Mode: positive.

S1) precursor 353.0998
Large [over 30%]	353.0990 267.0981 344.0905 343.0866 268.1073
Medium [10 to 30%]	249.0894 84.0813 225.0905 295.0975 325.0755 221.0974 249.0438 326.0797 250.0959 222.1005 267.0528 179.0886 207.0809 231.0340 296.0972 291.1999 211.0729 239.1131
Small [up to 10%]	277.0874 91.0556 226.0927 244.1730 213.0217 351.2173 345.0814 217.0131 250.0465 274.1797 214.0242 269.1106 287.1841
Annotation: Neutral losses: C3H2O3 to 267.0981. Small ions: 84.0813 C5H10N+. It comes off at 3.7 min.

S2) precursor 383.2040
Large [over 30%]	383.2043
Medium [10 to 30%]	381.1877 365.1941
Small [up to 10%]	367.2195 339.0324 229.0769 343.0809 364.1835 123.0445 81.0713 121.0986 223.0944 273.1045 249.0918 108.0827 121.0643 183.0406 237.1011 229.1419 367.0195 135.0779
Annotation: Best ion formula, uncertain: C24H31O2S+. A better scan would help confirm this. It comes off at 3.8 min.

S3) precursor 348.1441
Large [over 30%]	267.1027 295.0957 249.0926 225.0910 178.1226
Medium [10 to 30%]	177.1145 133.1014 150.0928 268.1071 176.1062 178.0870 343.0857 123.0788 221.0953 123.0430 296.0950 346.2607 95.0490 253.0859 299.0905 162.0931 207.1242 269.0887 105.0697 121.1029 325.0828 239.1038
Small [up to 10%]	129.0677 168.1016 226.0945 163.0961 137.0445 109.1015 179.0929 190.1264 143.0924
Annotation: Best ion formula, uncertain: C18H22NO6+. It comes off at 3.8 min.
Peaks:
- 95.0490 C6H7O+
- 105.0697 C8H9+
- 109.1015 C8H13+
- 133.1014 C10H13+
- 137.0445 C4H9O5+
- 150.0928 C9H12NO+
- 163.0961 C7H15O4+
- 168.1016 C9H14NO2+
- 177.1145 C11H15NO+•
- 178.0870 C10H12NO2+
- 178.1226 C11H16NO+
- 221.0953 C16H13O+
- 225.0910 C15H13O2+
- 249.0926 C17H13O2+ (loss of CH9NO4)
- 253.0859 C16H13O3+ (loss of C2H9NO3)
- 267.1027 C17H15O3+ (loss of CH7NO3)
- 269.0887 C12H15NO6+•
- 295.0957 C18H15O4+ (loss of 2 H2O + NH3)
- 299.0905 C17H15O5+ (loss of CH7NO)

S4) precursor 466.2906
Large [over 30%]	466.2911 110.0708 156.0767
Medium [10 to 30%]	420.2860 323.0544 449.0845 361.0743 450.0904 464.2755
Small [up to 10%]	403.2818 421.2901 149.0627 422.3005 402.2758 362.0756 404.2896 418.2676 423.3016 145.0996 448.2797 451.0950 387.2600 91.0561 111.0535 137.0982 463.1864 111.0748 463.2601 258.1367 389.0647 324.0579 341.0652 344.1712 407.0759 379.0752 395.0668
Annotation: Likely formula C24H39N3O6 ([M+H]+, ion C24H40N3O6+). A better scan would help confirm this. It comes off at 3.9 min.
Peaks:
- 110.0708 C5H8N3+
- 156.0767 C6H10N3O2+
- 402.2758 C23H36N3O3+ (loss of CH2O2 + H2O)
- 420.2860 C23H38N3O4+ (loss of CH2O2)
- 422.3005 C23H40N3O4+ (loss of CO2)
- 448.2797 C24H38N3O5+ (loss of H2O)
- 466.2911 C24H40N3O6+ precursor

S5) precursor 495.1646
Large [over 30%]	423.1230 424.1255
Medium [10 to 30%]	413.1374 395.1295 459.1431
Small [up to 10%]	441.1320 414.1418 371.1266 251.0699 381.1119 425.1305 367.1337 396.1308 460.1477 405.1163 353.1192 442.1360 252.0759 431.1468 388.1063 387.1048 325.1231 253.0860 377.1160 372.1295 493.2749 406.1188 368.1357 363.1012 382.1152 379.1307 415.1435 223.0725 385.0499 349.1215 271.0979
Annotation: Best ion formula, uncertain: C27H27O9+. It comes off at 3.9 min.
Peaks:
- 251.0699 C16H11O3+
- 367.1337 C25H19O3+
- 371.1266 C24H19O4+
- 381.1119 C25H17O4+
- 395.1295 C26H19O4+
- 413.1374 C26H21O5+ (loss of CH6O4)
- 423.1230 C27H19O5+ (loss of H8O4)
- 441.1320 C27H21O6+ (loss of 3 H2O)
- 459.1431 C27H23O7+ (loss of 2 H2O)

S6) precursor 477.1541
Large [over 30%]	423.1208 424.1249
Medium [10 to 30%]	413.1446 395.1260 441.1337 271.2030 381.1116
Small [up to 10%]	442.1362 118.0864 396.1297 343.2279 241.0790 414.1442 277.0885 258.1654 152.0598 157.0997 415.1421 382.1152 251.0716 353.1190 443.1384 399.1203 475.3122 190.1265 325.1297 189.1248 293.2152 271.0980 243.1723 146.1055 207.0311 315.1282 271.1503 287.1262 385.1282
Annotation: Best ion formula, uncertain: C27H25O8+. A better scan would help confirm this. It comes off at 3.9 min.

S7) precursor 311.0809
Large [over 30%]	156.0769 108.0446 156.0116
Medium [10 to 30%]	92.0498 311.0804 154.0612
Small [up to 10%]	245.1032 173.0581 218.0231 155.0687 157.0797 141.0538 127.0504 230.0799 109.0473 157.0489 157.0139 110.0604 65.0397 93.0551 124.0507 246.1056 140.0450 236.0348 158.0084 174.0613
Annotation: [M+H]+ of C12H14N4O4S, probably Sulfadimethoxine, COc1cc(NS(=O)(=O)c2ccc(N)cc2)nc(OC)n1. It comes off at 3.9 min.
Peaks:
- 92.0498 C6H6N+ (piece *c1ccc(N)cc1)
- 108.0446 C6H6NO+
- 127.0504 C5H7N2O2+
- 154.0612 C6H8N3O2+ (piece *Nc1cc(OC)nc(OC)n1)
- 156.0116 C6H6NO2S+ (piece *S(=O)(=O)c1ccc(N)cc1)
- 156.0769 C6H10N3O2+ (piece *Nc1cc(OC)nc(OC)n1)
- 218.0231 C6H8N3O4S+ (piece *S(=O)(=O)Nc1cc(OC)nc(OC)n1)
- 245.1032 C12H13N4O2+ (loss of H2O2S)
- 311.0804 C12H15N4O4S+ precursor
Possible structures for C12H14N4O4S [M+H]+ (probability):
- Sulfadimethoxine, COc1cc(NS(=O)(=O)c2ccc(N)cc2)nc(OC)n1, p=0.79
- sulphamoprine, COc1cc(OC)nc(NS(=O)(=O)c2ccc(N)cc2)n1, p=0.09
- Sulfadoxine, COc1ncnc(NS(=O)(=O)c2ccc(N)cc2)c1OC, p=0.05
- something else, p=0.07

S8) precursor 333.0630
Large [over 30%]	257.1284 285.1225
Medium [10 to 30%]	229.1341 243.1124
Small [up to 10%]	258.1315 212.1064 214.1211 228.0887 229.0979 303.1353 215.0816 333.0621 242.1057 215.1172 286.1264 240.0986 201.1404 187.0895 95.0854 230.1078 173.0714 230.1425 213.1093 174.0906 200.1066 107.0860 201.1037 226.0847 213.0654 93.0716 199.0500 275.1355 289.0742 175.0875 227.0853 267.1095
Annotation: Ion formula C12H14N4NaO4S+; adduct and structure open. This ion alone may not settle the call. Much of the strong signal is not assigned to this ion. It comes off at 3.9 min.

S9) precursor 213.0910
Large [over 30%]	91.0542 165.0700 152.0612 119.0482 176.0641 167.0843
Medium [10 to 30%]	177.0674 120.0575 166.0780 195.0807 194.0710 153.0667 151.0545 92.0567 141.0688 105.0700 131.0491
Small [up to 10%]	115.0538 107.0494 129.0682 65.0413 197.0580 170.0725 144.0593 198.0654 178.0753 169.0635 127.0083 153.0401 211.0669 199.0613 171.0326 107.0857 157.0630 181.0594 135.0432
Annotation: Likely formula C14H12O2 ([M+H]+, ion C14H13O2+). It comes off at 3.9 min.
Peaks:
- 91.0542 C7H7+
- 105.0700 C8H9+
- 107.0494 C7H7O+
- 115.0538 C9H7+ (loss of C5H6O2)
- 120.0575 C8H8O+•
- 131.0491 C9H7O+ (loss of C5H6O)
- 151.0545 C12H7+ (loss of C2H6O2)
- 165.0700 C13H9+ (loss of CH4O2)
- 166.0780 C13H10+•
- 195.0807 C14H11O+ (loss of H2O)
Possible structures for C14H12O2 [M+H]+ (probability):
- 3-[(E)-2-(4-hydroxyphenyl)ethenyl]phenol, Oc1ccc(C=Cc2cccc(O)c2)cc1, p=0.08
- stilbene-4,4'-diol, Oc1ccc(C=Cc2ccc(O)cc2)cc1, p=0.07
- something else, p=0.85

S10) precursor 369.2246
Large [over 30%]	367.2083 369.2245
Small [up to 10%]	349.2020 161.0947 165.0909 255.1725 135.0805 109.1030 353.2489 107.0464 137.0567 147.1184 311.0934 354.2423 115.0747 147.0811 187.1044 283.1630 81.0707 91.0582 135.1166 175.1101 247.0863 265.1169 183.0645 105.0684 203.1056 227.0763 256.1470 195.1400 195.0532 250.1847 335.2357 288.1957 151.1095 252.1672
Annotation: Best ion formula, uncertain: C18H34NaO6+. A better scan would help confirm this. It comes off at 3.9 min.

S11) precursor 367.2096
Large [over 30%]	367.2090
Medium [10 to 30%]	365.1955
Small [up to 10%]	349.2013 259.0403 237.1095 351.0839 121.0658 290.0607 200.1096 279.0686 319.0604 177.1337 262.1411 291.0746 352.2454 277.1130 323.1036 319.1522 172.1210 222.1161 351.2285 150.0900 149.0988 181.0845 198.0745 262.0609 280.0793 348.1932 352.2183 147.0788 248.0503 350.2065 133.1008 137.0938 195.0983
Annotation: Best ion formula, uncertain: C18H32NaO6+. It comes off at 4.0 min.

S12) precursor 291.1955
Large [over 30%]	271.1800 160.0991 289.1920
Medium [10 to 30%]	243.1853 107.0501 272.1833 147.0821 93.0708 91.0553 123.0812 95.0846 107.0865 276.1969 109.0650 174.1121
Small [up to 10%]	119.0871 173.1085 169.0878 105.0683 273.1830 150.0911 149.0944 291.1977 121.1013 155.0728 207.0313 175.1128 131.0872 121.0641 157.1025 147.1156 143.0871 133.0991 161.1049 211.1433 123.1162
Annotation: Best ion formula, uncertain: C18H27O3+. Much of the strong signal is not assigned to this ion. It comes off at 4.0 min.

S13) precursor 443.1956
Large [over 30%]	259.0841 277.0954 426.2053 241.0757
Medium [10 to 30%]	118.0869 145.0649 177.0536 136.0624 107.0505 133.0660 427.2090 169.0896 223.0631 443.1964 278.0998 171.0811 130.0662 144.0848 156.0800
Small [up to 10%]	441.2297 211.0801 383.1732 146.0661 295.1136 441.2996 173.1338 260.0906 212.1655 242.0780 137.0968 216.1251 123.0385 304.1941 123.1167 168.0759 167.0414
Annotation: Small ions: 173.1338 C13H17+, 137.0968 C9H13O+, 130.0662 C9H8N+, 123.1167 C9H15+, 118.0869 C5H12NO2+, 107.0505 C7H7O+. It comes off at 4.0 min.

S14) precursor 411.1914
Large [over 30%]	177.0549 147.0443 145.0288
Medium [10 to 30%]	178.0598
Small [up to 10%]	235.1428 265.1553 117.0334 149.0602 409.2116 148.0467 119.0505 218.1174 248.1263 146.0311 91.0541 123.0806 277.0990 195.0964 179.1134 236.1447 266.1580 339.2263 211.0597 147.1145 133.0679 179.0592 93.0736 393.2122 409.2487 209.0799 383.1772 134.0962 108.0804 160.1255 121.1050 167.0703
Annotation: [M+H]+ of C23H26N2O5, probably COc1cc(C=CC(=O)NCCCCNC(=O)C=Cc2ccc(O)cc2)ccc1O. It comes off at 4.0 min.
Peaks:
- 117.0334 C8H5O+
- 145.0288 C9H5O2+
- 147.0443 C9H7O2+ coumaroyl acylium
- 177.0549 C10H9O3+ feruloyl acylium
- 265.1553 C14H21N2O3+
Possible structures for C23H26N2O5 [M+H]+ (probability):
- COc1cc(C=CC(=O)NCCCCNC(=O)C=Cc2ccc(O)cc2)ccc1O, p=0.71
- Coumaroyl feruloylputrescine, COc1cc(C=CC(=O)N(CCCCN)C(=O)C=Cc2ccc(O)cc2)ccc1O, p=0.04
- something else, p=0.25

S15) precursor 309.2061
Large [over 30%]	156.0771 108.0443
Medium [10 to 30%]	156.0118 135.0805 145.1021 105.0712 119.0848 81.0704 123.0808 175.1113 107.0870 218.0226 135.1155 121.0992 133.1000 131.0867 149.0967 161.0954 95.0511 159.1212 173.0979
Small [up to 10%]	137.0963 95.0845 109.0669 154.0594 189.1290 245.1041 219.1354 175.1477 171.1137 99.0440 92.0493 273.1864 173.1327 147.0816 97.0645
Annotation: Best ion formula, uncertain: C18H29O4+. A better scan would help confirm this. It comes off at 4.1 min.

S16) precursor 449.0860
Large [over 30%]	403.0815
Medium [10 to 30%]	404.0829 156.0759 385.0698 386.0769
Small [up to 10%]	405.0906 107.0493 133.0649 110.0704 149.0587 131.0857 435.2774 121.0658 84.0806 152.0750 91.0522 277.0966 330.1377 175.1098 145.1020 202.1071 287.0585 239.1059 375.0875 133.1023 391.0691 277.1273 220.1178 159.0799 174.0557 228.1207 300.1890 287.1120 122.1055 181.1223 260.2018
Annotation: Likely formula C24H16O9 ([M+H]+, ion C24H17O9+). A better scan would help confirm this. It comes off at 4.1 min.
Peaks:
- 107.0493 C7H7O+
- 133.0649 C9H9O+
- 385.0698 C23H13O6+ (loss of CH2O2 + H2O)
- 386.0769 C23H14O6+•
- 403.0815 C23H15O7+ (loss of CH2O2)

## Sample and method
Source: Ceratotherium simum simum
Mass spectrometer: maXis
Preparation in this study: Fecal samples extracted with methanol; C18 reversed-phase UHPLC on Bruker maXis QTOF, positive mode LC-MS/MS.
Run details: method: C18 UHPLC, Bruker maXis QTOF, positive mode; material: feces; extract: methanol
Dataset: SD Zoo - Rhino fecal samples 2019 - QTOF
